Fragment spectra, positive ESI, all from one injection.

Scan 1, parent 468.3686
415.3219; 1.000 = C27H43O3+
397.3106; 0.577 = C27H41O2+
416.3251; 0.335
107.0859; 0.271 = C8H11+
95.0857; 0.257 = C7H11+
147.1174; 0.239 = C11H15+
145.1017; 0.235 = C11H13+
109.1016; 0.226 = C8H13+
159.1173; 0.223 = C12H15+
81.0702; 0.218 = C6H9+
161.1328; 0.213 = C12H17+
133.1020; 0.208 = C10H13+
447.2435; 0.196
119.0860; 0.178 = C9H11+
Annotation?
[M+NH4]+ of C27H46O5, probably trihydroxycholestanoic acid, CC(CCCC(C)C1CCC2C3C(O)CC4CC(O)CCC4(C)C3CC(O)C12C)C(=O)O. Estimated probability 0.73. Eluted at 4.6 min.
Ranked candidates for C27H46O5 [M+NH4]+: trihydroxycholestanoic acid, CC(CCCC(C)C1CCC2C3C(O)CC4CC(O)CCC4(C)C3CC(O)C12C)C(=O)O, p=0.73 | CC(CCCC(C)C1CC(O)C2C3C(O)CC4CC(O)CCC4(C)C3CCC12C)C(=O)O, p=0.03 | not listed, p=0.24

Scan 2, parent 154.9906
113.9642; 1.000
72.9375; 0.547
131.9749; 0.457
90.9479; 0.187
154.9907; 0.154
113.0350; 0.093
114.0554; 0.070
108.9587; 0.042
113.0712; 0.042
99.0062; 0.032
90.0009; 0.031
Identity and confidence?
Likely inorganic or metal-containing ion. Estimated probability 0.80. Eluted at 4.6 min.

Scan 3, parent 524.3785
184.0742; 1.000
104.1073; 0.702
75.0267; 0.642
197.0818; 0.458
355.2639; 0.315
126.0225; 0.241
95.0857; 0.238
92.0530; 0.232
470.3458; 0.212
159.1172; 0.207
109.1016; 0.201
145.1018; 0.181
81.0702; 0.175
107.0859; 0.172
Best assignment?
Small ions: 159.1172 C12H15+, 145.1018 C11H13+, 109.1016 C8H13+, 107.0859 C8H11+, 104.1073 C5H14NO+, 95.0857 C7H11+, 81.0702 C6H9+. Formula candidates: C30H54NO4S+ 0.50. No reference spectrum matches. Eluted at 4.6 min.

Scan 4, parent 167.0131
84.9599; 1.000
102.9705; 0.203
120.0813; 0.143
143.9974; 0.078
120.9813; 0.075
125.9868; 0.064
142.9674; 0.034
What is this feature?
Probably not a sample metabolite as such: calcium adduct ion, CaC5H7N2O2+. Estimated probability 0.86. Eluted at 4.4 min.

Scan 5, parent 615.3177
313.1527; 1.000
202.0847; 0.843 = C10H13NNaO2+
325.1526; 0.378
314.1562; 0.152
146.0582; 0.127 = C7H9NNaO+
203.0882; 0.083
315.1692; 0.064 = C16H24N2NaO3+
615.3167; 0.059 = precursor
326.1561; 0.049
188.0690; 0.044 = C9H11NNaO2+
190.0843; 0.041 = C9H13NNaO2+
281.1630; 0.041 = C16H22N2NaO+
126.0224; 0.040
Best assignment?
[M+Na]+ of C33H44N4O6, probably Urobilinogen, CCC1=C(C)C(Cc2[nH]c(Cc3[nH]c(CC4NC(=O)C(C)=C4CC)c(C)c3CCC(=O)O)c(CCC(=O)O)c2C)NC1=O. Estimated probability 0.72. Eluted at 4.4 min.
Ranked candidates for C33H44N4O6 [M+Na]+: Urobilinogen, CCC1=C(C)C(Cc2[nH]c(Cc3[nH]c(CC4NC(=O)C(C)=C4CC)c(C)c3CCC(=O)O)c(CCC(=O)O)c2C)NC1=O, p=0.72 | CCC1=C(C)C(Cc2[nH]c(Cc3[nH]c(CC4NC(=O)C(CC)=C4C)c(C)c3CCC(=O)O)c(CCC(=O)O)c2C)NC1=O, p=0.08 | not listed, p=0.20

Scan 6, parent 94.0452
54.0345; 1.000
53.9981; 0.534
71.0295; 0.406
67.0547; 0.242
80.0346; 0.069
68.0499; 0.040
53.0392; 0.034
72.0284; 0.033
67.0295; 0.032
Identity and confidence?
No confident formula. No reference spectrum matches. Eluted at 4.6 min.

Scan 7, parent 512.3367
184.0741; 1.000 = C5H15NO4P+
104.1072; 0.871 = C5H14NO+
149.0965; 0.172 = C10H13O+
86.0966; 0.168 = C5H12N+
512.3370; 0.154 = precursor
165.0914; 0.126 = C10H13O2+
109.1016; 0.096 = C8H13+
95.0857; 0.089 = C7H11+
81.0702; 0.074 = C6H9+
189.1281; 0.070 = C13H17O+
179.0708; 0.059 = C10H11O3+
123.1173; 0.059 = C9H15+
107.0858; 0.053 = C8H11+
499.2277; 0.050
Annotation?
A weak lead: LPC 16:0;O, C24H50NO8P, [M+H]+. Estimated probability 0.93. Eluted at 4.3 min.

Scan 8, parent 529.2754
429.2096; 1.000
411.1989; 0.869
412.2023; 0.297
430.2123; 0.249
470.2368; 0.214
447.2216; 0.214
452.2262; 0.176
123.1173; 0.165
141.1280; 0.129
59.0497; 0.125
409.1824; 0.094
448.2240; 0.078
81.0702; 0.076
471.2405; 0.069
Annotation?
Small ions: 141.1280 C9H17O+, 123.1173 C9H15+, 81.0702 C6H9+, 59.0497 C3H7O+. No confident formula. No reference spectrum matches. Eluted at 4.6 min.

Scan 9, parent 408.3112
327.2687; 1.000 = C23H35O+
373.2743; 0.979 = C24H37O3+
355.2638; 0.778 = C24H35O2+
215.1798; 0.553 = C16H23+
374.2776; 0.288
328.2721; 0.276
309.2581; 0.259 = C23H33+
95.0857; 0.249 = C7H11+
107.0858; 0.240 = C8H11+
147.1173; 0.218 = C11H15+
121.1016; 0.213 = C9H13+
159.1171; 0.206 = C12H15+
337.2532; 0.205 = C24H33O+
356.2669; 0.204
Annotation?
[M+NH4]+ of C24H38O4; best candidate, uncertain: 12-Ketolithocholic acid, CC(CCC(=O)O)C1CCC2C3CCC4CC(O)CCC4(C)C3CC(=O)C12C. Estimated probability 0.55. Eluted at 4.4 min.
Ranked candidates for C24H38O4 [M+NH4]+: 12-Ketolithocholic acid, CC(CCC(=O)O)C1CCC2C3CCC4CC(O)CCC4(C)C3CC(=O)C12C, p=0.55 | 7beta-Hydroxy-12-oxo-5beta-cholan-24-oic Acid, CC(CCC(=O)O)C1CCC2C3C(O)CC4CCCCC4(C)C3CC(=O)C12C, p=0.07 | 3a,7k-chenodeoxy-cholic-acid, CC(CCC(=O)O)C1CCC2C3C(=O)CC4CC(O)CCC4(C)C3CCC12C, p=0.06 | not listed, p=0.32

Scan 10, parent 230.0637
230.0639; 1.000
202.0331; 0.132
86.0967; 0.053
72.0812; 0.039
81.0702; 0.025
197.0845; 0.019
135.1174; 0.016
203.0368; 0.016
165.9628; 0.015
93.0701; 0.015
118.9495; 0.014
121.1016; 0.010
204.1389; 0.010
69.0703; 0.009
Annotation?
Composition C13H12NOS+; not identified further. A better scan would help confirm this. Eluted at 4.6 min.

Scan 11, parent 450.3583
414.3011; 1.000
397.3108; 0.892 = C27H41O2+
415.3241; 0.665
339.2688; 0.416 = C24H35O+
107.0858; 0.366 = C8H11+
135.1174; 0.360 = C10H15+
76.0396; 0.358
95.0857; 0.322 = C7H11+
109.1016; 0.319 = C8H13+
161.1328; 0.311 = C12H17+
81.0701; 0.301 = C6H9+
321.2581; 0.295 = C24H33+
215.1798; 0.290 = C16H23+
147.1174; 0.285 = C11H15+
Which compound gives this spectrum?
Composition C27H48NO4+; not identified further. Estimated probability 0.96. Eluted at 4.4 min.

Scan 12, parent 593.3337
180.1024; 1.000 = C10H14NO2+
303.1707; 0.404 = C17H23N2O3+
124.0762; 0.114 = C7H10NO+
181.1058; 0.102
304.1741; 0.076
344.1729; 0.060
343.1657; 0.041 = C19H23N2O4+
468.2498; 0.032
Identity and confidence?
[M+H]+ of C33H44N4O6; best candidate, uncertain: Urobilinogen, CCC1=C(C)C(Cc2[nH]c(Cc3[nH]c(CC4NC(=O)C(C)=C4CC)c(C)c3CCC(=O)O)c(CCC(=O)O)c2C)NC1=O. Estimated probability 0.65. Eluted at 4.4 min.
Ranked candidates for C33H44N4O6 [M+H]+: Urobilinogen, CCC1=C(C)C(Cc2[nH]c(Cc3[nH]c(CC4NC(=O)C(C)=C4CC)c(C)c3CCC(=O)O)c(CCC(=O)O)c2C)NC1=O, p=0.65 | CCC1=C(C)C(Cc2[nH]c(Cc3[nH]c(CC4NC(=O)C(CC)=C4C)c(C)c3CCC(=O)O)c(CCC(=O)O)c2C)NC1=O, p=0.06 | not listed, p=0.29

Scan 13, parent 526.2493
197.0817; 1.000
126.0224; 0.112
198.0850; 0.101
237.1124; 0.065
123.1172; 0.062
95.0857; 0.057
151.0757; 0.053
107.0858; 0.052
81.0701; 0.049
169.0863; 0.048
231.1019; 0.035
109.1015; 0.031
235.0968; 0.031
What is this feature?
Small ions: 123.1172 C9H15+, 107.0858 C8H11+, 95.0857 C7H11+. No confident formula. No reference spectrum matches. Eluted at 4.4 min.

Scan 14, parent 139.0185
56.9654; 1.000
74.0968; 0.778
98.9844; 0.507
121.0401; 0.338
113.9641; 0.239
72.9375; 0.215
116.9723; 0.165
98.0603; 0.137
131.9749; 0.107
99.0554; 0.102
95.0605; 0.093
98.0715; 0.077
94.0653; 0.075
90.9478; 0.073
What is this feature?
No confident formula. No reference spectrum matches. Eluted at 4.5 min.

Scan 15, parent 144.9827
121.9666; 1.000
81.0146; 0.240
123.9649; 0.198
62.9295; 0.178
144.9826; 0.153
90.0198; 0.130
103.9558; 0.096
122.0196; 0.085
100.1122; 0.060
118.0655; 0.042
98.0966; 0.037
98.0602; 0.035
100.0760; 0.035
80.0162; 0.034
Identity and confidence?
Likely inorganic or metal-containing ion. Estimated probability 0.80. Eluted at 4.4 min.

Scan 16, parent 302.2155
180.1025; 1.000
165.1642; 0.525 = C12H21+
95.0857; 0.334 = C7H11+
81.0701; 0.311 = C6H9+
109.1015; 0.296 = C8H13+
285.1884; 0.274 = C16H29O2S+
124.0762; 0.251 = C7H10NO+
189.1646; 0.226 = C14H21+
69.0703; 0.209 = C5H9+
83.0858; 0.186 = C6H11+
133.1017; 0.176 = C10H13+
97.1014; 0.163 = C7H13+
123.1173; 0.124 = C9H15+
67.0547; 0.115 = C5H7+
Which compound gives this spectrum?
Ion formula probably C16H32NO2S+. This spectrum alone may not be enough to confirm it. Estimated probability 0.53. Eluted at 4.4 min.
Ranked candidates for C16H31NO2S [M+H]+: 2-dodecyl-1,3-thiazolidine-4-carboxylic acid, CCCCCCCCCCCCC1NC(C(=O)O)CS1, p=0.20 | not listed, p=0.80

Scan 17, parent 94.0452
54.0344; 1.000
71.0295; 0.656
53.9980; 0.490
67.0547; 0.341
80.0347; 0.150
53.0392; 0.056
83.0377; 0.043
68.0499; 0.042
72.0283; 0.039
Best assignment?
No confident formula. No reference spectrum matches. Eluted at 4.3 min.

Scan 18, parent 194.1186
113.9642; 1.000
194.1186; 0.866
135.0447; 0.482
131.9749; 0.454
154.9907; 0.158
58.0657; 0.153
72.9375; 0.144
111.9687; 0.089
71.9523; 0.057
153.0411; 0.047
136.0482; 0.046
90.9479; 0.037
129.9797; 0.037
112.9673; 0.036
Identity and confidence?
Ion formula probably C11H16NO2+. A better scan would help confirm this. Some main peaks are unassigned, so the spectrum may be mixed. Eluted at 4.5 min.

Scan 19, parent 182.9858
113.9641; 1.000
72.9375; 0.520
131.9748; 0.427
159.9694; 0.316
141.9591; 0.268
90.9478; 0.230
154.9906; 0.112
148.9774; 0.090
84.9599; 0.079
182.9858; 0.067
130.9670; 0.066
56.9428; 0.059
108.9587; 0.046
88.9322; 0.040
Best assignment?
Likely inorganic or metal-containing ion. Estimated probability 0.80. Eluted at 4.3 min.

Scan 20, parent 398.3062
357.2794; 1.000 = C24H37O2+
358.2831; 0.317
215.1799; 0.309 = C16H23+
95.0857; 0.289 = C7H11+
81.0702; 0.288 = C6H9+
109.1016; 0.263 = C8H13+
135.1174; 0.247 = C10H15+
121.1016; 0.238 = C9H13+
107.0859; 0.207 = C8H11+
161.1329; 0.204 = C12H17+
147.1174; 0.175 = C11H15+
149.1330; 0.167 = C11H17+
119.0860; 0.147 = C9H11+
133.1019; 0.146 = C10H13+
Annotation?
Ion formula probably C26H40NO2+. Estimated probability 0.65. Eluted at 4.5 min.
Ranked candidates for C26H43NO4 [M+H-2H2O]+: CC(=O)NC1CC2CC(O)CCC2(C)C2CCC3(C)C(C(C)CCC(=O)O)CCC3C12, p=0.10 | CC(=O)NC1CCC2(C)C(C1)CC(O)C1C2CCC2(C)C(C(C)CCC(=O)O)CCC12 (in silico), p=0.07 | not listed, p=0.83

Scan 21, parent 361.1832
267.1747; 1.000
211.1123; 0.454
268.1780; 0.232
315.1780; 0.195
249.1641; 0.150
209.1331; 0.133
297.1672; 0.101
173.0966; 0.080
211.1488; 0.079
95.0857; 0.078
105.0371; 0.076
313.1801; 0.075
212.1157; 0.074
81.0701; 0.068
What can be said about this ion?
Neutral losses: CH2O2 to 315.1780, CH2O2 + H2O to 297.1672. Small ions: 95.0857 C7H11+, 81.0701 C6H9+. Formula candidates: C21H29O3S+ 0.38. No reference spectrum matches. Eluted at 4.2 min.

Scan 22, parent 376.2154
251.2010; 1.000 = C16H27O2+
126.0225; 0.411 = C2H8NO3S+
267.1747; 0.232
81.0701; 0.195 = C6H9+
252.2043; 0.194
109.1015; 0.172 = C8H13+
95.0857; 0.155 = C7H11+
376.2156; 0.118 = precursor
123.1173; 0.099 = C9H15+
67.0546; 0.099 = C5H7+
121.1016; 0.093 = C9H13+
135.1174; 0.079 = C10H15+
361.1837; 0.072
83.0857; 0.071 = C6H11+
Which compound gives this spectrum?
A weak lead: FA 16:2;O amide of taurine, C18H33NO5S, [M+H]+. Estimated probability 0.63. Eluted at 4.2 min.

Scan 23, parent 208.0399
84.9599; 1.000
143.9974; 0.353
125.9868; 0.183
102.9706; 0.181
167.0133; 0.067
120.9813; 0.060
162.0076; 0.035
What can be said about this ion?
Probably not a sample metabolite as such: calcium adduct ion, CaC7H10N3O2+. Estimated probability 0.80. Eluted at 4.5 min.

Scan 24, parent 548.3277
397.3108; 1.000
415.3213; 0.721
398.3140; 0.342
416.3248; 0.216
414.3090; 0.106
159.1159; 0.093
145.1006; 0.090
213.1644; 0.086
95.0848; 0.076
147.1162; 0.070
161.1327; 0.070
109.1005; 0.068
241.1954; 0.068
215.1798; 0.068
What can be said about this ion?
Ion C27H50NO8S+, likely [M+NH4]+ of C27H46O8S; structure open. Eluted at 4.3 min.

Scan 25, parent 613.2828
462.2680; 1.000
126.0224; 0.585 = C2H8NO3S+
337.2530; 0.484
480.2784; 0.373
463.2701; 0.316
319.2425; 0.222
227.1434; 0.203 = C16H19O+
209.1331; 0.197
498.2887; 0.196
208.0645; 0.140 = C7H14NO4S+
338.2566; 0.138
159.1170; 0.110 = C12H15+
481.2791; 0.101
227.1797; 0.097 = C17H23+
Annotation?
Composition C26H49N2O10S2+; not identified further. Estimated probability 0.99. Eluted at 4.3 min.

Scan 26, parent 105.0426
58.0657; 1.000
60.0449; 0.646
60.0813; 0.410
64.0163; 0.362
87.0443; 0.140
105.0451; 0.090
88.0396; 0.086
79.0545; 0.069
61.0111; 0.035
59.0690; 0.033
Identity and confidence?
Composition C4H6N2Na+; not identified further. Another ion of the same compound would help confirm this. Eluted at 4.5 min.

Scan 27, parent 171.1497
86.0967; 1.000 = C5H12N+
171.1497; 0.972 = precursor
89.0712; 0.914 = C3H9N2O+
130.0505; 0.604
72.0448; 0.569 = C3H6NO+
84.0447; 0.496 = C4H6NO+
148.9775; 0.336
132.1026; 0.292
150.0147; 0.167
130.9671; 0.158
83.0858; 0.143 = C6H11+
88.9528; 0.127
149.9408; 0.100
130.0870; 0.094
What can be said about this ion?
Ion C9H19N2O+, likely [M+H]+ of C9H18N2O; structure open. A better scan would help confirm this. Estimated probability 0.87. Eluted at 4.5 min.

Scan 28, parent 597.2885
464.2838; 1.000
126.0225; 0.571 = C2H8NO3S+
180.1025; 0.499 = C10H14NO2+
465.2872; 0.344
201.1648; 0.207 = C15H21+
339.2691; 0.178 = C24H35O+
208.0646; 0.154 = C7H14NO4S+
215.1801; 0.127 = C16H23+
175.1487; 0.113 = C13H19+
161.1328; 0.099 = C12H17+
482.2951; 0.098
181.1060; 0.096
321.2585; 0.087
149.1329; 0.079 = C11H17+
Best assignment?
Composition C26H49N2O9S2+; not identified further. Class: Steroids and steroid derivatives. Estimated probability 0.99. Eluted at 4.5 min.

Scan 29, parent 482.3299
75.0266; 1.000 = C3H7S+
92.0530; 0.290 = C3H10NS+
428.2988; 0.268 = C27H42NOS+
446.3094; 0.267 = C27H44NO2S+
337.2531; 0.148 = C24H33O+
149.0965; 0.126 = C10H13O+
189.1281; 0.126 = C13H17O+
429.3020; 0.105
159.1171; 0.103 = C12H15+
174.0953; 0.099 = C8H16NOS+
126.0224; 0.098 = C2H8NO3S+
319.2425; 0.093 = C24H31+
447.3129; 0.087
213.1644; 0.085 = C16H21+
What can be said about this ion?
[M+H]+ of C27H47NO4S; best candidate, uncertain: CSCCNC(=O)CCC(C)C1CCC2C3C(O)C(O)C4CC(O)CCC4(C)C3CCC12C. Estimated probability 0.54. Eluted at 4.4 min.
Ranked candidates for C27H47NO4S [M+H]+: CSCCNC(=O)CCC(C)C1CCC2C3C(O)C(O)C4CC(O)CCC4(C)C3CCC12C, p=0.54 | CSCCNC(=O)CCC(C)C1CCC2C3C(O)CC4CC(O)CCC4(C)C3CC(O)C12C, p=0.17 | not listed, p=0.29

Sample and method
Sample origin: Mus musculus
Mass spectrometer: Q Exactive
Material: feces
Data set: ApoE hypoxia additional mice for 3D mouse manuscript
Keywords: bile acids, murine
MassIVE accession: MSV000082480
